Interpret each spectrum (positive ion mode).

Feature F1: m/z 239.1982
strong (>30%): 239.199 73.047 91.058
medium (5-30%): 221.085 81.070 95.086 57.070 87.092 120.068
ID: Likely siloxane background ion. Estimated probability 0.95. Observed at 1.8 min. Collision energy 35.

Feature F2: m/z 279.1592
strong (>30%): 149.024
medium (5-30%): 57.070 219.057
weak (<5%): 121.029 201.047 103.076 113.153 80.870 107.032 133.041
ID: [M+H]+ of C16H22O4; probably Dibutyl phthalate, CCCCOC(=O)c1ccccc1C(=O)OCCCC or a near isomer. Likely class: Benzene and substituted derivatives. Estimated probability 0.82. Observed at 1.9 min. Collision energy 35.
Peak assignments: m/z 57.070 C4H9+; m/z 121.029 C7H5O2+; m/z 149.024 C8H5O3+
Candidates for C16H22O4 [M+H]+, with the chance of each: Dibutyl phthalate, CCCCOC(=O)c1ccccc1C(=O)OCCCC, p=0.82; Diisobutyl phthalate, CC(C)COC(=O)c1ccccc1C(=O)OCC(C)C, p=0.06; something else, p=0.12

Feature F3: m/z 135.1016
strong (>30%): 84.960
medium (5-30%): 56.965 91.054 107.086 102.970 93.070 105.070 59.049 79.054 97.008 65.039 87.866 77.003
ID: Best ion formula, uncertain: C6H15O3+. Some main peaks are unassigned, so the spectrum may be mixed. The spectrum may be mixed. Observed at 1.9 min. Collision energy 35.

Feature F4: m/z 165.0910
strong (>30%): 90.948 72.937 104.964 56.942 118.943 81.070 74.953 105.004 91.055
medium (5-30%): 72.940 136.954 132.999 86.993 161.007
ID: Best ion formula, uncertain: C10H13O2+. Some main peaks are unassigned, so the spectrum may be mixed. Observed at 1.9 min. Collision energy 35.

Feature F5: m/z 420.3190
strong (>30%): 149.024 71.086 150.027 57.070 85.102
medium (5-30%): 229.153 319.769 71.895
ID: Tentatively Diisononyl phthalate, CC(C)CCCCCCOC(=O)c1ccccc1C(=O)OCCCCCCC(C)C or a related isomer (C26H42O4, [M+H]+). Likely class: Benzene and substituted derivatives. The selected precursor is its M+1 isotope peak. Estimated probability 0.54. Observed at 1.9 min. Collision energy 35.

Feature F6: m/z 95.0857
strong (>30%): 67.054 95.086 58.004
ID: Ion formula C7H11+; adduct and structure open. This scan alone may not settle the call. Estimated probability 0.92. Observed at 1.9 min. Collision energy 35.
Peak assignments: m/z 67.054 C5H7+ loss of C2H4; m/z 95.086 C7H11+ (precursor)

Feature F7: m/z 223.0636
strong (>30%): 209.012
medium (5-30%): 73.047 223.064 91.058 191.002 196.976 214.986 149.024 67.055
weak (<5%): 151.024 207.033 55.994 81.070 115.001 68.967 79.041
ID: Likely metal adduct ion. Estimated probability 0.55. Observed at 1.9 min. Collision energy 35.

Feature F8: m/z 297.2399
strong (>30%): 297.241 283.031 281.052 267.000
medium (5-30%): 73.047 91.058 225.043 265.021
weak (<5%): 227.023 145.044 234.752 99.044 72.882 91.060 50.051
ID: Ion formula C16H34NaO3+; adduct and structure open. This ion alone may not settle the call. Some main peaks are unassigned, so the spectrum may be mixed. The spectrum may be mixed. Observed at 1.9 min. Collision energy 35.

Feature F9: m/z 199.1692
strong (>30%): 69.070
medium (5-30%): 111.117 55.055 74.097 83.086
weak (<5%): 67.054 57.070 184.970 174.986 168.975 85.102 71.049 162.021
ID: Likely formula C12H22O2 ([M+H]+, ion C12H23O2+). Estimated probability 0.87. Observed at 1.9 min. Collision energy 35.
Peak assignments: m/z 55.055 C4H7+; m/z 57.070 C4H9+; m/z 67.054 C5H7+; m/z 69.070 C5H9+; m/z 83.086 C6H11+; m/z 111.117 C8H15+ loss of C4H8O2

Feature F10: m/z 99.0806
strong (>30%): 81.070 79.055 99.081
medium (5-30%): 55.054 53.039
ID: Likely formula C6H10O ([M+H]+, ion C6H11O+). Estimated probability 0.78. Observed at 1.9 min. Collision energy 35.
Peak assignments: m/z 53.039 C4H5+ loss of C2H6O; m/z 55.054 C4H7+ loss of C2H4O; m/z 81.070 C6H9+ loss of H2O; m/z 99.081 C6H11O+ (precursor)
Candidates for C6H10O [M+H]+, with the chance of each: Cyclohexanone, O=C1CCCCC1, p=0.21; 3-methylcyclopentanone, CC1CCC(=O)C1, p=0.08; 4-hexen-3-one, CC=CC(=O)CC, p=0.07; something else, p=0.64

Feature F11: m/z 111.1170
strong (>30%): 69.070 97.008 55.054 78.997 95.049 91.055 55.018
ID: Ion formula C8H15+; adduct and structure open. Observed at 1.9 min. Collision energy 35.

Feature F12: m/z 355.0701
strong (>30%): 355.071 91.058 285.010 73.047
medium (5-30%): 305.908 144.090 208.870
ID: Likely siloxane background ion. Estimated probability 0.95. Observed at 1.9 min. Collision energy 35.

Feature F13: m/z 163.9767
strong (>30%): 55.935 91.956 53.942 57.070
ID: Likely inorganic or metal-containing ion. Estimated probability 0.80. Observed at 1.9 min. Collision energy 35.

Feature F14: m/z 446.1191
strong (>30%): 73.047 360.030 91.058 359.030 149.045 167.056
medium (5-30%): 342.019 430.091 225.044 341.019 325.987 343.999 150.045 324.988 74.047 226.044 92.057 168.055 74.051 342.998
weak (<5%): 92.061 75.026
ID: Likely siloxane background ion. Estimated probability 0.95. Observed at 1.9 min. Collision energy 35.

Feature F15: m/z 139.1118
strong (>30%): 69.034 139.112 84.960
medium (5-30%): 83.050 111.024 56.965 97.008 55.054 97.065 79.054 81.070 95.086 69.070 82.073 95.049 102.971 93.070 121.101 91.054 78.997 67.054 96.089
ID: Likely formula C9H14O ([M+H]+, ion C9H15O+). Likely class: Organooxygen compounds. Estimated probability 0.84. Observed at 1.9 min. Collision energy 35.
Peak assignments: m/z 55.054 C4H7+ loss of C5H8O; m/z 67.054 C5H7+ loss of C4H8O; m/z 69.034 C4H5O+ loss of C5H10; m/z 69.070 C5H9+ loss of C4H6O; m/z 79.054 C6H7+ loss of C3H8O; m/z 81.070 C6H9+ loss of C3H6O; m/z 83.050 C5H7O+ loss of C4H8; m/z 91.054 C7H7+ loss of C2H8O; m/z 93.070 C7H9+ loss of C2H6O; m/z 95.049 C6H7O+ loss of C3H8; m/z 95.086 C7H11+ loss of C2H4O; m/z 97.065 C6H9O+ loss of C3H6; m/z 121.101 C9H13+ loss of H2O; m/z 139.112 C9H15O+ (precursor)
Candidates for C9H14O [M+H]+, with the chance of each: Isophorone, CC1=CC(=O)CC(C)(C)C1, p=0.49; 3,4,5-trimethylcyclohex-2-en-1-one, CC1=CC(=O)CC(C)C1C, p=0.09; 3,5-dimethylcyclohept-2-en-1-one, CC1=CC(=O)CCC(C)C1, p=0.05; 5-ethyl-3-methylcyclohex-2-en-1-one, CCC1CC(=O)C=C(C)C1, p=0.05; something else, p=0.32

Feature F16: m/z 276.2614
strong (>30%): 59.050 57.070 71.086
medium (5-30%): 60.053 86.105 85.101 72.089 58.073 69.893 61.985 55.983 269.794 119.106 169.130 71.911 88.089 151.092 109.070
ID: Likely formula C16H34O3 ([M+H]+, ion C16H35O3+). The selected precursor is its M+1 isotope peak. Estimated probability 0.92. Observed at 1.9 min. Collision energy 35.

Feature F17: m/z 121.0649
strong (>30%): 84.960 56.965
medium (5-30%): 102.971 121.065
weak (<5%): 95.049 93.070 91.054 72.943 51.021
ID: Best ion formula, uncertain: C8H9O+. The call may need more than this one scan. Some main peaks are unassigned, so the spectrum may be mixed. The spectrum may be mixed. Observed at 1.9 min. Collision energy 35.

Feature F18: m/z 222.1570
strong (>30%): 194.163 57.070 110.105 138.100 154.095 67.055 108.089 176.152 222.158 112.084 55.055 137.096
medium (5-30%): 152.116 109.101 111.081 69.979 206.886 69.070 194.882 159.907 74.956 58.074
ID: Ion formula C14H21O2+; adduct and structure open. The selected precursor is its M+1 isotope peak. Observed at 1.9 min. Collision energy 35.

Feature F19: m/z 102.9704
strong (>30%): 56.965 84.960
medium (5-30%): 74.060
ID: Likely inorganic or metal-containing ion. This scan alone may not settle the call. Estimated probability 0.78. Observed at 1.9 min. Collision energy 35.

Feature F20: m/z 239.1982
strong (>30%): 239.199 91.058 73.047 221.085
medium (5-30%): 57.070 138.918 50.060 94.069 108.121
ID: Likely siloxane background ion. Estimated probability 0.95. Observed at 1.9 min. Collision energy 35.

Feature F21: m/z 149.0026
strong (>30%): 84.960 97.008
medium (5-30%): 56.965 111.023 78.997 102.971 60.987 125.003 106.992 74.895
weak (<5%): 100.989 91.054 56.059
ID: Likely calcium adduct ion: CaC5H5N2O+. Estimated probability 0.70. The spectrum may be mixed. Observed at 1.9 min. Collision energy 35.

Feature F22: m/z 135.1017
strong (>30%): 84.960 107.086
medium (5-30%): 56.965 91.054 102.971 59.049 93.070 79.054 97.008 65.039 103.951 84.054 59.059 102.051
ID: Best ion formula, uncertain: C6H15O3+. Some main peaks are unassigned, so the spectrum may be mixed. The spectrum may be mixed. Observed at 1.9 min. Collision energy 35.

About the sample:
Sample origin: Vibrio cholerae
MS platform: Thermo Fusion Orbitrap
This injection: method: rp pos; strain: N16961 background; material: bacterial cells; sample source: Bacterial origin; factor: mutanat
Project: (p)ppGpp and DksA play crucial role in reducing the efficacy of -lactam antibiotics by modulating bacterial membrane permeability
